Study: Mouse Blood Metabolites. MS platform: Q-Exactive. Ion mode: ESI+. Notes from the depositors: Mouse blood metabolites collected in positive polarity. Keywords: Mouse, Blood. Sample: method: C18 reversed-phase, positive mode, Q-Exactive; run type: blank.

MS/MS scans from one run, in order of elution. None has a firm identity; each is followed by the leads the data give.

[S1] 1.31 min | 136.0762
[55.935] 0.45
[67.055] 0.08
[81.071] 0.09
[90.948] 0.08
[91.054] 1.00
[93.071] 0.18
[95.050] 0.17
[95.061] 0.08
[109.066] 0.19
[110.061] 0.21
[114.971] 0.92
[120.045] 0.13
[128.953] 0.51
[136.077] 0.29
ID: Tentative composition C8H10NO+. This scan alone may not settle the call.

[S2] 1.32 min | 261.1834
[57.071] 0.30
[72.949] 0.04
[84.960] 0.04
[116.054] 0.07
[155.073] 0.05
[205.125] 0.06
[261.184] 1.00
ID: Tentative composition C17H25O2+. This scan alone may not settle the call.
Fragment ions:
- m/z 261.184 precursor
- m/z 57.071 C4H9+

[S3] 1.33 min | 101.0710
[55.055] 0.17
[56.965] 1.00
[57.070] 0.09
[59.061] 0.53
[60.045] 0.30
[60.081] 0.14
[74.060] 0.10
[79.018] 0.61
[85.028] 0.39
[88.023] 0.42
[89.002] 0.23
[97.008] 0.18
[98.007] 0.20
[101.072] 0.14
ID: Tentative composition C4H9N2O+. This scan alone may not settle the call. Much of the strong signal is not assigned to this ion.

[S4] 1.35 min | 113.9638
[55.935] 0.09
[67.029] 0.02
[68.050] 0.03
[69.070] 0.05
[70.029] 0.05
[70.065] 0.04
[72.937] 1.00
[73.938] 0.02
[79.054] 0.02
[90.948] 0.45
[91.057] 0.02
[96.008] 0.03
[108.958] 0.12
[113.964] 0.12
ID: Probably not a sample metabolite as such: iron adduct ion, FeC2H4NO+.

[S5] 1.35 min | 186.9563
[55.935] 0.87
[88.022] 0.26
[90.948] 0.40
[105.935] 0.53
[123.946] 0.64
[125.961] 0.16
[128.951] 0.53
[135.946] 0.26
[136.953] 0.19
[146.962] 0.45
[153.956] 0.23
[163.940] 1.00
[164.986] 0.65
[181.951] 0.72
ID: Likely inorganic or metal-containing ion.

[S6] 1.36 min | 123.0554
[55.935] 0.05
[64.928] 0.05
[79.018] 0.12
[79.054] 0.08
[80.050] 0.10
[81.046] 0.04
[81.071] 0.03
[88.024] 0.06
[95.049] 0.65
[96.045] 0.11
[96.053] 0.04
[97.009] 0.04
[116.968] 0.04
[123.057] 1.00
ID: Mass differences fit HCN to 96.045, HNCO to 80.050. Ranked ion formulas (unconfirmed): C6H7N2O+, score 0.64. The first would be C6H6N2O as [M+H]+. Assuming C6H7N2O+: fragment formulas: 96.045 C5H6NO+, 81.046 C4H5N2+, 80.050 C5H6N+, 79.018 C5H3O+.

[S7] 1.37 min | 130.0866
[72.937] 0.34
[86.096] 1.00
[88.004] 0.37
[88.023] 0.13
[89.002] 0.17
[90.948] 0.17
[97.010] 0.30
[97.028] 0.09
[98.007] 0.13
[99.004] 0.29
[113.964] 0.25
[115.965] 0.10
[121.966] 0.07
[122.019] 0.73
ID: Ion C6H12NO2+, likely [M+H]+ of C6H11NO2; structure open. Much of the strong signal is not assigned to this ion.

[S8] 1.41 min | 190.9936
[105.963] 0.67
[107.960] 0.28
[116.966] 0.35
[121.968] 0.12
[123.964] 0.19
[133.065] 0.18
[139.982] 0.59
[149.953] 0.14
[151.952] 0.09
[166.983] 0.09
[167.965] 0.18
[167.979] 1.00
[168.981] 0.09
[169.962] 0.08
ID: Likely inorganic or metal-containing ion.

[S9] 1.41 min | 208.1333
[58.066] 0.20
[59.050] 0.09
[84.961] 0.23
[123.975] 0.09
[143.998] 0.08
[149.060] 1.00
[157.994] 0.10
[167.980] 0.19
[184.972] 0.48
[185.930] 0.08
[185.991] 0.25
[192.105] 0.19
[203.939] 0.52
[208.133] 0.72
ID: Tentative composition C12H18NO2+.

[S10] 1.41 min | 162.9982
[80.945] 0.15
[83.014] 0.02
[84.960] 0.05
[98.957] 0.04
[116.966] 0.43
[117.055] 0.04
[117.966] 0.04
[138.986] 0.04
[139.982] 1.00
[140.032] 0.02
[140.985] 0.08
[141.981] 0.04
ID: Likely inorganic or metal-containing ion.

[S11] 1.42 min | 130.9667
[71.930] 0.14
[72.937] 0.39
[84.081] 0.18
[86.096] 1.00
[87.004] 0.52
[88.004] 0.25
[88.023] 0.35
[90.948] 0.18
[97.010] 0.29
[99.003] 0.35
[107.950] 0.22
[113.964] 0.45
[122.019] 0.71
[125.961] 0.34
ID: Probably not a sample metabolite as such: iron adduct ion, FeC2H5NO2+.

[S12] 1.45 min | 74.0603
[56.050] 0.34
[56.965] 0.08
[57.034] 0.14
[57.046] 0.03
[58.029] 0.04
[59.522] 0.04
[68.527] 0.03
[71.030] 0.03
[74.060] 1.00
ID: Ion C3H8NO+, likely [M+H]+ of C3H7NO; structure open.
Fragment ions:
- m/z 74.060 precursor
- m/z 58.029 C2H4NO+ (loss of CH4)
- m/z 57.034 C3H5O+ (loss of NH3)
- m/z 56.050 C3H6N+ (loss of H2O)
Structure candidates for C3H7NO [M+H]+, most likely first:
- 0.39 Aminoacetone, CC(=O)CN
- 0.04 Propanamide, CCC(N)=O
- 0.03 3-Aminopropanal, NCCC=O
- 0.54 not listed

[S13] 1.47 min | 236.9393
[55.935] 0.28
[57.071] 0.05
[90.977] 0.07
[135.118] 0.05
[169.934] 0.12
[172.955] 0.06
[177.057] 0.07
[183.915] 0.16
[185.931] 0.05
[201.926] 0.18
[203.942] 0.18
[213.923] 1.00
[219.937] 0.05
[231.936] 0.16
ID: Likely inorganic or metal-containing ion.

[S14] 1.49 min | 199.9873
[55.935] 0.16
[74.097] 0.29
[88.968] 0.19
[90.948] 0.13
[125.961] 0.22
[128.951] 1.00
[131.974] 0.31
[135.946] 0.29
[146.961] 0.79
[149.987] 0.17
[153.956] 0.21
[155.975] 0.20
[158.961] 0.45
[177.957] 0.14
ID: Likely inorganic or metal-containing ion.

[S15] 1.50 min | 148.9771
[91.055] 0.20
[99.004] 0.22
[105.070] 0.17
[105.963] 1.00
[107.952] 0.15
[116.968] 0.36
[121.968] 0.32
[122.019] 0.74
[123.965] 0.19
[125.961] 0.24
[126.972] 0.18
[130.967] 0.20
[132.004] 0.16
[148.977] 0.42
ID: Likely inorganic or metal-containing ion.

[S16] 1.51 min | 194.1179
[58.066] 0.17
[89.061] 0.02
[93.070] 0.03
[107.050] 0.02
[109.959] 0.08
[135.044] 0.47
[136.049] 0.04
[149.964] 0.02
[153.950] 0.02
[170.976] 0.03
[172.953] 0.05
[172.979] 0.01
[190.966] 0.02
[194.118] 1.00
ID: Tentative composition C11H16NO2+.
Fragment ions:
- m/z 194.118 precursor
- m/z 135.044 C8H7O2+ (loss of C3H9N)
- m/z 107.050 C7H7O+ (loss of C4H9NO)
- m/z 93.070 C7H9+
- m/z 58.066 C3H8N+
Structure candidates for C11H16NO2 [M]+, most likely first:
- 0.26 (4-carboxyphenyl)methyl-trimethylazanium, C[N+](C)(C)Cc1ccc(C(=O)O)cc1
- 0.03 (3-carboxyphenyl)methyl-trimethylazanium, C[N+](C)(C)Cc1cccc(C(=O)O)c1
- 0.71 not listed

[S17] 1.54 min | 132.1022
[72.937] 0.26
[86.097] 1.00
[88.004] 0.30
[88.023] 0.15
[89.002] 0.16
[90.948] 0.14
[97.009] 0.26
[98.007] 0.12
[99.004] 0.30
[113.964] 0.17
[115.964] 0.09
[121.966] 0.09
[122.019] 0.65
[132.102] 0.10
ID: Tentatively Leucine, CC(C)CC(N)C(=O)O or a related isomer (C6H13NO2, [M+H]+). Much of the strong signal is not assigned to this ion.

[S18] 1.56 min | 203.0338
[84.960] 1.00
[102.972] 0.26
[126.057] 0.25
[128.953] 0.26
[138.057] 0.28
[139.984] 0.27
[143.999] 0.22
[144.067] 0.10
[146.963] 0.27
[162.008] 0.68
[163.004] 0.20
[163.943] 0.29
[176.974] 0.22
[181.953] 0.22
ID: Probably not a sample metabolite as such: calcium adduct ion, CaC6H10N3ONa+.

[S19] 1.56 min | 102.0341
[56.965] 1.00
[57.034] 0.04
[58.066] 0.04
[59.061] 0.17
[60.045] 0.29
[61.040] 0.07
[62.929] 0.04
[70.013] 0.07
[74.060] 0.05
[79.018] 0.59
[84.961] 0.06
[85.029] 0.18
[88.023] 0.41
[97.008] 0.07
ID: Unassigned.

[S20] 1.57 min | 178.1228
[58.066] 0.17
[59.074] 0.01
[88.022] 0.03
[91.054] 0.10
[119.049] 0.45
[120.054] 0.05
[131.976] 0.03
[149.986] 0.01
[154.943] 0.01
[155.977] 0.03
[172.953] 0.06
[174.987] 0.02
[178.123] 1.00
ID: Composition C11H16NO+; not identified further. This scan alone may not settle the call.
Fragment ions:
- m/z 178.123 precursor
- m/z 119.049 C8H7O+ (loss of C3H9N)
- m/z 91.054 C7H7+ (loss of C4H9NO)
- m/z 58.066 C3H8N+
Structure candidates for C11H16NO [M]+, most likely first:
- 0.25 (2-formylphenyl)methyl-trimethylazanium, C[N+](C)(C)Cc1ccccc1C=O
- 0.20 (3-formylphenyl)methyl-trimethylazanium, C[N+](C)(C)Cc1cccc(C=O)c1
- 0.09 trimethyl(phenacyl)azanium, C[N+](C)(C)CC(=O)c1ccccc1
- 0.46 not listed

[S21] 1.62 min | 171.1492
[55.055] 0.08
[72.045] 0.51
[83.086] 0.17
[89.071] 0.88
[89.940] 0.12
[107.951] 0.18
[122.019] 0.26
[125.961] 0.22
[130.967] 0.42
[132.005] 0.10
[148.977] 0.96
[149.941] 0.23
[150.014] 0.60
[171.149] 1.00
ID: Composition C9H19N2O+; not identified further. This scan alone may not settle the call. Much of the strong signal is not assigned to this ion.

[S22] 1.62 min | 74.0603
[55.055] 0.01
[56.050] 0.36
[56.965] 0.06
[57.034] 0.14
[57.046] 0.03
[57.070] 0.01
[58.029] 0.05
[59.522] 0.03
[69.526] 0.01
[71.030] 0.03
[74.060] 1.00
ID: Ion C3H8NO+, likely [M+H]+ of C3H7NO; structure open.
Fragment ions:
- m/z 74.060 precursor
- m/z 58.029 C2H4NO+ (loss of CH4)
- m/z 57.034 C3H5O+ (loss of NH3)
- m/z 56.050 C3H6N+ (loss of H2O)
Structure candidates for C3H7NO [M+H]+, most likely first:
- 0.39 Aminoacetone, CC(=O)CN
- 0.04 Propanamide, CCC(N)=O
- 0.03 3-Aminopropanal, NCCC=O
- 0.54 not listed

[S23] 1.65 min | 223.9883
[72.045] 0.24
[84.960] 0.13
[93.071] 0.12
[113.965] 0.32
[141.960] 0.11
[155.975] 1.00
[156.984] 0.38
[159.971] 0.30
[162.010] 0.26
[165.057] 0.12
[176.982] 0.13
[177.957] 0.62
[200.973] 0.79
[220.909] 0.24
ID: Likely inorganic or metal-containing ion.

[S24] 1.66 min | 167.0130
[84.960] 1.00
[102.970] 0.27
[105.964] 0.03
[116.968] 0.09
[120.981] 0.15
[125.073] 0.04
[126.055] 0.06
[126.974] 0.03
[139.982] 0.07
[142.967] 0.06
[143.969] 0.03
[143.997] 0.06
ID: Likely inorganic or metal-containing ion.

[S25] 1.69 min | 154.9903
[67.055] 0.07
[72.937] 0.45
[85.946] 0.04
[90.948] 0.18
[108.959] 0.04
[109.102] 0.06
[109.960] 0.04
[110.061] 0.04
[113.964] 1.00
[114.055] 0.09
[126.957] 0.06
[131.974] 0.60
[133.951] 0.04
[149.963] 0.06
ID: Likely inorganic or metal-containing ion.

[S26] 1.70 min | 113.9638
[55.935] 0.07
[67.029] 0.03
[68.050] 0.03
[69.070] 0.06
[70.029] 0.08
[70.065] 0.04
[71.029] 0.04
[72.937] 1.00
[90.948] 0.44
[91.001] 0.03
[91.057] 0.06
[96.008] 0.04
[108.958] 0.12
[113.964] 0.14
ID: Probably not a sample metabolite as such: iron adduct ion, FeC2H4NO+.

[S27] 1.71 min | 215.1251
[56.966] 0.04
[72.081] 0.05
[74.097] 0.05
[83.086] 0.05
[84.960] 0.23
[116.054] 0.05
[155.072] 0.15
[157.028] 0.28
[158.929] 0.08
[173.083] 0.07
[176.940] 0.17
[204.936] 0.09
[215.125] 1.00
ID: Tentative composition C9H20NaO4+. Another ion of the same compound would help confirm this.

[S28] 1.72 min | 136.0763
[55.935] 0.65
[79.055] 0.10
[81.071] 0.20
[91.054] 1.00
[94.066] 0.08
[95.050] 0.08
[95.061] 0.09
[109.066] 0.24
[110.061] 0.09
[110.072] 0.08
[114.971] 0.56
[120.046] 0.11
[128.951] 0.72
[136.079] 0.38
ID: Composition C8H10NO+; not identified further.

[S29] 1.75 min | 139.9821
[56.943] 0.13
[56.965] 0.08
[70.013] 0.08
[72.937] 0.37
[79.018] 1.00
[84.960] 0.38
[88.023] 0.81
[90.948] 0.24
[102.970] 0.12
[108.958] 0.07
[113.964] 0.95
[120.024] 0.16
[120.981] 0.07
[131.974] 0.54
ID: Likely inorganic or metal-containing ion. This scan alone may not settle the call.
